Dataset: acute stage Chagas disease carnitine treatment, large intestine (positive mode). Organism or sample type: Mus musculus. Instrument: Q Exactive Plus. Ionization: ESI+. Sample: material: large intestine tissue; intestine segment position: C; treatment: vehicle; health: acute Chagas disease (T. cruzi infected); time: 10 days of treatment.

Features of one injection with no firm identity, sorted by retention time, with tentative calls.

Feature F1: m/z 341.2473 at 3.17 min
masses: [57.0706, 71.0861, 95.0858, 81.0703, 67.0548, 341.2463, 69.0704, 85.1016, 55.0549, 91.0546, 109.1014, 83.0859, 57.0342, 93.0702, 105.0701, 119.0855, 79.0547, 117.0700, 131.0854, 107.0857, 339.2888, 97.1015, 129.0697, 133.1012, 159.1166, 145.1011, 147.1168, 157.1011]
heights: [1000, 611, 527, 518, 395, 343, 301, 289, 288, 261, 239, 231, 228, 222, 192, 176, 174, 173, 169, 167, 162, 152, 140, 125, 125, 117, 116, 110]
annotation: ["C4H9+", "C5H11+", "C7H11+", "C6H9+", "C5H7+", "C23H33O2+ (precursor)", "C5H9+", "C6H13+", "C4H7+", "C7H7+", "C8H13+", "C6H11+", "C3H5O+", "C7H9+", "C8H9+", "C9H11+", "C6H7+", "C9H9+", "C10H11+", "C8H11+", null, "C7H13+", "C10H9+", "C10H13+", "C12H15+", "C11H13+", "C11H15+", "C12H13+"]
-> Ion formula probably C23H33O2+. Confidence 0.57.

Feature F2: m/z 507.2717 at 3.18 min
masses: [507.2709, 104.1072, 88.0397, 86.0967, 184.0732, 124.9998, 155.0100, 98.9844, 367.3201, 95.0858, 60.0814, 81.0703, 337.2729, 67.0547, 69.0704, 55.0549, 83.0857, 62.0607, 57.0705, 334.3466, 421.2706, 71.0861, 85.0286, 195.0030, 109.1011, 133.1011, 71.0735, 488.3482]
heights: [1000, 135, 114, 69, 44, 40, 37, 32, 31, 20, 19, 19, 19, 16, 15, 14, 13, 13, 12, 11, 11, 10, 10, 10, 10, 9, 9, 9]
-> By mass alone: 133.1011 C10H13+, 109.1011 C8H13+, 104.1072 C5H14NO+, 95.0858 C7H11+, 88.0397 C3H6NO2+, 86.0967 C5H12N+, 85.0286 C4H5O2+, 83.0857 C6H11+, 81.0703 C6H9+, 71.0861 C5H11+, 69.0704 C5H9+, 67.0547 C5H7+, 62.0607 C2H8NO+, 60.0814 C3H10N+, 57.0705 C4H9+, 55.0549 C4H7+. No confident formula. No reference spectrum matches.

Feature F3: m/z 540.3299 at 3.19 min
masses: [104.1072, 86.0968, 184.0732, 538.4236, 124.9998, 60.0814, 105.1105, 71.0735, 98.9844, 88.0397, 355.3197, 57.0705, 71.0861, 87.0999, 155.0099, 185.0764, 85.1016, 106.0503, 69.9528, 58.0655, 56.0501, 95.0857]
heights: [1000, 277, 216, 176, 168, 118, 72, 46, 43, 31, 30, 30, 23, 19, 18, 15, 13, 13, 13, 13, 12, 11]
annotation: ["C5H14NO+", "C5H12N+", "C5H15NO4P+", null, "C2H6O4P+", "C3H10N+", null, null, "H4O4P+", null, null, null, null, null, null, null, null, null, null, null, null, null]
-> A weak lead: LPS 19:0, C25H50NO9P, [M+H]+. Confidence 0.54.

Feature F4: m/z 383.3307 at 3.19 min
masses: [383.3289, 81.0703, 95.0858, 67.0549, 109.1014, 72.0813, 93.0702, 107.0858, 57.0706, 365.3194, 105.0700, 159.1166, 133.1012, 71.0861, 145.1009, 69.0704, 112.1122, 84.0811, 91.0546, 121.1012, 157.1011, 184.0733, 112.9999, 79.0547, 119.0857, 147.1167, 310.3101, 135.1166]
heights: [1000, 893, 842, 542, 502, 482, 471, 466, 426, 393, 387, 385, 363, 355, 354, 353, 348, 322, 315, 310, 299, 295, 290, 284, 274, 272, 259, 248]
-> Neutral losses: H2O to 365.3194. By mass alone: 159.1166 C12H15+, 157.1011 C12H13+, 147.1167 C11H15+, 145.1009 C11H13+, 135.1166 C10H15+, 133.1012 C10H13+, 121.1012 C9H13+, 119.0857 C9H11+, 112.1122 C7H14N+, 109.1014 C8H13+, 107.0858 C8H11+, 105.0700 C8H9+, 95.0858 C7H11+, 93.0702 C7H9+, 91.0546 C7H7+, 84.0811 C5H10N+, 81.0703 C6H9+, 79.0547 C6H7+, 72.0813 C4H10N+, 71.0861 C5H11+, 69.0704 C5H9+, 67.0549 C5H7+, 57.0706 C4H9+. No confident formula. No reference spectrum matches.

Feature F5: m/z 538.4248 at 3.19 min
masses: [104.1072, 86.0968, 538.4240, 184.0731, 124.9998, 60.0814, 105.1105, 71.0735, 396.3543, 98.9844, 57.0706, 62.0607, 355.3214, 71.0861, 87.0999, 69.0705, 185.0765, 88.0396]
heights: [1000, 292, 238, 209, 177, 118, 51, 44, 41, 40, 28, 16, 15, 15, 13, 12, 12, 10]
annotation: ["C5H14NO+", "C5H12N+", "C28H61NO6P+ (precursor)", "C5H15NO4P+", "C2H6O4P+", "C3H10N+", null, null, null, null, null, null, null, null, null, null, null, null]
-> Ion C28H61NO6P+, likely [M+H]+ of C28H60NO6P; structure open. Confidence 0.88.

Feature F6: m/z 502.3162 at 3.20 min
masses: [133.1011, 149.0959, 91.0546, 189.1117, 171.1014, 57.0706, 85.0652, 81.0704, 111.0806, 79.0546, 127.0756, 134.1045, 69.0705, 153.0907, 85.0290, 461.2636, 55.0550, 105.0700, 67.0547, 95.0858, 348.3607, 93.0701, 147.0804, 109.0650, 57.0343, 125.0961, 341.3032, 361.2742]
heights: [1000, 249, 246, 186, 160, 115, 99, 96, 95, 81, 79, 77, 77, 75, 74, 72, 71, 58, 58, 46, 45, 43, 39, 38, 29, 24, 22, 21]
annotation: ["C10H13+", "C10H13O+", "C7H7+ benzyl/tropylium", "C9H17O4+", "C9H15O3+", "C4H9+", "C5H9O+", "C6H9+", "C7H11O+", "C6H7+", "C7H11O2+", null, "C5H9+", "C9H13O2+", "C4H5O2+", null, "C4H7+", "C8H9+", "C5H7+", "C7H11+", null, "C7H9+", null, null, null, null, null, null]
-> [M+NH4]+ of C29H40O6, probably CCCc1ccc(C2OC(C(O)CO)C3OC(c4ccc(CCC)cc4)OC(CCC)C3O2)cc1. Confidence 0.80.
Structure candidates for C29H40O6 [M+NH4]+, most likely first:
  80% CCCc1ccc(C2OC(C(O)CO)C3OC(c4ccc(CCC)cc4)OC(CCC)C3O2)cc1
  20% not listed

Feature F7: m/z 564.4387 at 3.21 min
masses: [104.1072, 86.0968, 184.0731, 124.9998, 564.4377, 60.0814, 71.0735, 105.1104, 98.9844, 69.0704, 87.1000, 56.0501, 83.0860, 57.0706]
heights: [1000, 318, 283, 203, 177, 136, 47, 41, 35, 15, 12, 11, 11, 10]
annotation: ["C5H14NO+", "C5H12N+", "C5H15NO4P+", "C2H6O4P+", "C30H63NO6P+ (precursor)", "C3H10N+", null, null, null, null, null, null, null, null]
-> Ion C30H63NO6P+, likely [M+H]+ of C30H62NO6P; structure open. Likely class: Glycerophospholipids. Confidence 0.94.

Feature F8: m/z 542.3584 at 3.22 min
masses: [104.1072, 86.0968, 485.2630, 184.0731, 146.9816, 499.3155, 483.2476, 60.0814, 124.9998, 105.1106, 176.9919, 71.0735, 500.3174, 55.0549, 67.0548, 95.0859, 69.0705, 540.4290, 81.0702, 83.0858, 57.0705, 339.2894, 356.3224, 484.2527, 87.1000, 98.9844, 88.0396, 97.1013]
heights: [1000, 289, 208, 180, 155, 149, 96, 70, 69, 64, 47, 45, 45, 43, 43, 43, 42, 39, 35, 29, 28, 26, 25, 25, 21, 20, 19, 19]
annotation: ["C5H14NO+", "C5H12N+", null, null, "C2H5NaO4P+", "C25H49NaO6P+ loss of C2H5N", null, "C3H10N+", null, null, "C3H7NaO5P+", null, null, "C4H7+", "C5H7+", "C7H11+", "C5H9+", null, null, null, null, null, null, null, null, null, null, null]
-> Probably LPE O-22:2, C27H54NO6P, as [M+Na]+. Confidence 0.75.

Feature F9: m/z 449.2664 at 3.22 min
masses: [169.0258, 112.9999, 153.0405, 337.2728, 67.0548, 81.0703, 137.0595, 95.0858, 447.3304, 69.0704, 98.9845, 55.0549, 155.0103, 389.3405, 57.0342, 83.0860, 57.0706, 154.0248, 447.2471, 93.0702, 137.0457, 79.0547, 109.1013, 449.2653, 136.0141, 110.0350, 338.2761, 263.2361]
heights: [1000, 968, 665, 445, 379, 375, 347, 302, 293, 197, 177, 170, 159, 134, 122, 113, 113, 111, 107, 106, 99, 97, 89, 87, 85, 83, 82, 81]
annotation: ["C4H10O5P+", "CH6O4P+", null, "C21H37O3+", "C5H7+", "C6H9+", "C8H9O2+", "C7H11+", null, "C5H9+", "H4O4P+", "C4H7+", "C3H8O5P+", null, "C3H5O+", "C6H11+", "C4H9+", null, null, "C7H9+", null, "C6H7+", "C8H13+", "C22H42O7P+ (precursor)", null, null, null, "C18H31O+"]
-> Ion C22H42O7P+, likely [M+H]+ of C22H41O7P; structure open. Confidence 0.88.
Structure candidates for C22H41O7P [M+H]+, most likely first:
  53% CCCCCC=CCC=CCCCCCCCC(=O)OCC(O)COP(=O)(O)OC
  4% CCCCCC=CCC=CCCCCCCCC(=O)OC(CO)COP(=O)(O)OC (in silico)
  43% not listed

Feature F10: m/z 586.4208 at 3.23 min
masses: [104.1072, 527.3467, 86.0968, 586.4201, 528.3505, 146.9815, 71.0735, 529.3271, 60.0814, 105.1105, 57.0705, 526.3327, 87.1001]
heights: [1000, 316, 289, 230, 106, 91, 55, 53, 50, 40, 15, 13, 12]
annotation: ["C5H14NO+", "C27H53NaO6P+ loss of C3H9N", "C5H12N+", "C30H62NNaO6P+ (precursor)", null, "C2H5NaO4P+", null, null, "C3H10N+", null, null, null, null]
-> Probably LPC O-22:1, C30H62NO6P, as [M+Na]+. Confidence 0.89.

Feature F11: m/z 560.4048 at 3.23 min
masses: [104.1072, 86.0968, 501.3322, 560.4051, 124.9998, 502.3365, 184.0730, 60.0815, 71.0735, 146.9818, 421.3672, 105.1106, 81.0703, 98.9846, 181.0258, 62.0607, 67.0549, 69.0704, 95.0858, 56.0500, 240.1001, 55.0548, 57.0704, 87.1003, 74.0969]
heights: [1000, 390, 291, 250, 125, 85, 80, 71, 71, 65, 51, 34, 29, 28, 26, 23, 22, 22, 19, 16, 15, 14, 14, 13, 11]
annotation: ["C5H14NO+", "C5H12N+", null, "C30H59NO6P+ (precursor)", "C2H6O4P+", null, "C5H15NO4P+", "C3H10N+", null, null, "C27H49O3+", null, null, null, null, null, null, null, null, null, null, null, null, null, null]
-> Ion C30H59NO6P+, likely [M+H]+ of C30H58NO6P; structure open. Likely class: Glycerophospholipids. Confidence 0.94.

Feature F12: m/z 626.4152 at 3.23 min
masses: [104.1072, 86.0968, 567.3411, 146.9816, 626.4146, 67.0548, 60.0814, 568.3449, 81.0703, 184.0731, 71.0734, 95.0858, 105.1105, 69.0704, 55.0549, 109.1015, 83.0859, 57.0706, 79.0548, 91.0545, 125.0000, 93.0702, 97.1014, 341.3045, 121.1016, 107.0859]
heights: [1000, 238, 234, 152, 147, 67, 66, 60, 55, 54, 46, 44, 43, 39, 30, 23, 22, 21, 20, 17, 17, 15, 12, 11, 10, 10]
annotation: ["C5H14NO+", "C5H12N+", "C29H53NaO7P+ loss of C3H9N", "C2H5NaO4P+", "C32H62NNaO7P+ (precursor)", "C5H7+", "C3H10N+", null, "C6H9+", null, null, "C7H11+", null, null, null, null, null, null, null, null, null, null, null, null, null, null]
-> A weak lead: LPC 24:2, C32H62NO7P, [M+Na]+. Confidence 0.54.

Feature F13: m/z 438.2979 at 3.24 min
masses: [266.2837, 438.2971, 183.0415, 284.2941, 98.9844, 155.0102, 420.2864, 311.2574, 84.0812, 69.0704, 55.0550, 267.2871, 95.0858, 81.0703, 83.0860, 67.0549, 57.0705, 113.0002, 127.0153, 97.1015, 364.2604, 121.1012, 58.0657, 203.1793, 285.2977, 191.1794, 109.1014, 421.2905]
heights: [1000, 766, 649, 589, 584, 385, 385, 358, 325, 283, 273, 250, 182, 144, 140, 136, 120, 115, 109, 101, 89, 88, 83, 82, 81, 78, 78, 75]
annotation: ["C18H36N+", "C21H45NO6P+ (precursor)", "C5H12O5P+", "C18H38NO+", "H4O4P+", "C3H8O5P+", "C21H43NO5P+ loss of H2O", "C19H35O3+", "C5H10N+", "C5H9+", "C4H7+", null, "C7H11+", "C6H9+", "C6H11+", "C5H7+", "C4H9+", "CH6O4P+", "C2H8O4P+", "C7H13+", "C18H39NO4P+ loss of C3H6O2", "C9H13+", "C3H8N+", "C15H23+", null, "C14H23+", "C8H13+", null]
-> Ion C21H45NO6P+, likely [M+H]+ of C21H44NO6P; structure open. Confidence 0.81.

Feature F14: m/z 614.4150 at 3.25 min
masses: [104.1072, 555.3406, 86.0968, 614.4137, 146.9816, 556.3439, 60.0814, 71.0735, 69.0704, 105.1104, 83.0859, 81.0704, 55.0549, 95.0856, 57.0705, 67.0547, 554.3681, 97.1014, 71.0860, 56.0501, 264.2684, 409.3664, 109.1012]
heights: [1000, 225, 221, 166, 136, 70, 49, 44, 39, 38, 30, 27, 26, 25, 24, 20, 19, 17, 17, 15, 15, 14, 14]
annotation: ["C5H14NO+", "C28H53NaO7P+ loss of C3H9N", "C5H12N+", "C31H62NNaO7P+ (precursor)", "C2H5NaO4P+", null, "C3H10N+", null, null, null, null, null, null, null, null, null, null, null, null, null, null, null, null]
-> A weak lead: LPC 23:1, C31H62NO7P, [M+Na]+. Confidence 0.52.

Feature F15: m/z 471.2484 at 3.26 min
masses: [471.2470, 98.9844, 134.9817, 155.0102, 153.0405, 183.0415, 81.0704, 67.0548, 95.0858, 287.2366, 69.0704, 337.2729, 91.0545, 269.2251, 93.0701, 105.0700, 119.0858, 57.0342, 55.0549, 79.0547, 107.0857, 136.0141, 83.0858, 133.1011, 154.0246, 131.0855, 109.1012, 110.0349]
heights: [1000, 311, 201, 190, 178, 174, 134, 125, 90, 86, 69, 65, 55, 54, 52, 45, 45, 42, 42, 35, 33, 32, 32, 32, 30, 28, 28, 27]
annotation: ["C22H41NaO7P+ (precursor)", null, "CH5NaO4P+", null, null, null, "C6H9+", "C5H7+", "C7H11+", null, "C5H9+", null, "C7H7+", null, "C7H9+", "C8H9+", "C9H11+", "C3H5O+", "C4H7+", "C6H7+", "C8H11+", null, "C6H11+", "C10H13+", null, "C10H11+", "C8H13+", null]
-> Ion C22H41NaO7P+, likely [M+Na]+ of C22H41O7P; structure open. Confidence 0.86.
Structure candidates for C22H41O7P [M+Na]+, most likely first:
  48% CCCCCC=CCC=CCCCCCCCC(=O)OCC(O)COP(=O)(O)OC
  4% CCCCCC=CCC=CCCCCCCCC(=O)OC(CO)COP(=O)(O)OC (in silico)
  48% not listed

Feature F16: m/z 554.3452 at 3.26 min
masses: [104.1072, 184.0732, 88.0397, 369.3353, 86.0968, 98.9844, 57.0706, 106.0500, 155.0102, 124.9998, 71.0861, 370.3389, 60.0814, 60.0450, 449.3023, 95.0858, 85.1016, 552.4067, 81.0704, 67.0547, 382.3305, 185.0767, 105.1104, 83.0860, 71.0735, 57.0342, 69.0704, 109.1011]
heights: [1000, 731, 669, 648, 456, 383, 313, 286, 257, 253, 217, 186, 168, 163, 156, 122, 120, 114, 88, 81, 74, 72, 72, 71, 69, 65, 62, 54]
annotation: ["C5H14NO+", "C5H15NO4P+", "C3H6NO2+", "C23H45O3+", "C5H12N+", "H4O4P+", "C4H9+", "C3H8NO3+", "C3H8O5P+", "C2H6O4P+", "C5H11+", null, "C3H10N+", "C2H6NO+", "C23H46O6P+", "C7H11+", "C6H13+", null, "C6H9+", "C5H7+", "C23H44NO3+", null, null, "C6H11+", null, "C3H5O+", "C5H9+", "C8H13+"]
-> A weak lead: LPS 20:0, C26H52NO9P, [M+H]+. Confidence 0.68.

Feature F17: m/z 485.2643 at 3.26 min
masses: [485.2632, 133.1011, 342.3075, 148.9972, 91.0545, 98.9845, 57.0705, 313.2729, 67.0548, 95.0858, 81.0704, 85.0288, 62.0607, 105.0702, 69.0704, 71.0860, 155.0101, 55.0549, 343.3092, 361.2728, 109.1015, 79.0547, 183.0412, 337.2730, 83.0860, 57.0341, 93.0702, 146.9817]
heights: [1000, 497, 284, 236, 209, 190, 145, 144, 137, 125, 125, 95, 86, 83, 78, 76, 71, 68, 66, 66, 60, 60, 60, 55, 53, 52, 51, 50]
annotation: ["C23H43NaO7P+ (precursor)", "C10H13+", null, "C2H7NaO4P+", "C7H7+", null, "C4H9+", "C19H37O3+", "C5H7+", "C7H11+", "C6H9+", "C4H5O2+", null, "C8H9+", "C5H9+", "C5H11+", null, "C4H7+", null, "C21H38NaO3+", "C8H13+", "C6H7+", null, null, "C6H11+", "C3H5O+", "C7H9+", "C2H5NaO4P+"]
-> Ion C23H43NaO7P+, likely [M+Na]+ of C23H43O7P; structure open. This scan alone may not settle the call. Confidence 0.71.
Structure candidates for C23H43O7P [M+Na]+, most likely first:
  32% CCCCCC=CCC=CCCCCCCCC(=O)OCC(O)COP(=O)(O)OCC
  68% not listed

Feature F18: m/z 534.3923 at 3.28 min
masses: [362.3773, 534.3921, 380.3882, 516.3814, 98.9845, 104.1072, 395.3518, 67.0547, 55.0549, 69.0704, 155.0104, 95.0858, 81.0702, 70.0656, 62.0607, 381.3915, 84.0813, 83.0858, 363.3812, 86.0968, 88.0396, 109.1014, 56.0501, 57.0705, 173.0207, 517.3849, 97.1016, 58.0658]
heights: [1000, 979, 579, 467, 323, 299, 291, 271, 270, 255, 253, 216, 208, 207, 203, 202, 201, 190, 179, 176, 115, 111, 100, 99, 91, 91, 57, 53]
annotation: ["C25H48N+", "C28H57NO6P+ (precursor)", "C25H50NO+", "C28H55NO5P+ loss of H2O", "H4O4P+", "C5H14NO+", "C25H47O3+", "C5H7+", "C4H7+", "C5H9+", "C3H8O5P+", "C7H11+", "C6H9+", "C4H8N+", "C2H8NO+", null, "C5H10N+", "C6H11+", null, "C5H12N+", "C3H6NO2+", "C8H13+", "C3H6N+", "C4H9+", "C3H10O6P+", null, "C7H13+", "C3H8N+"]
-> A weak lead: LPC O-20:2, C28H56NO6P, [M+H]+. Confidence 0.70.

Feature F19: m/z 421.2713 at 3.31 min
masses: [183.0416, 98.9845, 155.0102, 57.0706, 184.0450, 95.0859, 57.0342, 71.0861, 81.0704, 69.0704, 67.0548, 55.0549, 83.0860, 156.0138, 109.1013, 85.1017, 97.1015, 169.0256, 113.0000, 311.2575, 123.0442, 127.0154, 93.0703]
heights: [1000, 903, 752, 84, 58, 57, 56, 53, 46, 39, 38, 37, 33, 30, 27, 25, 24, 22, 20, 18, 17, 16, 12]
annotation: ["C5H12O5P+", "H4O4P+", "C3H8O5P+", "C4H9+", null, "C7H11+", "C3H5O+", "C5H11+", "C6H9+", null, null, null, null, null, null, null, null, null, null, null, null, null, null]
-> Ion formula probably C21H42O6P+. Confidence 0.58.
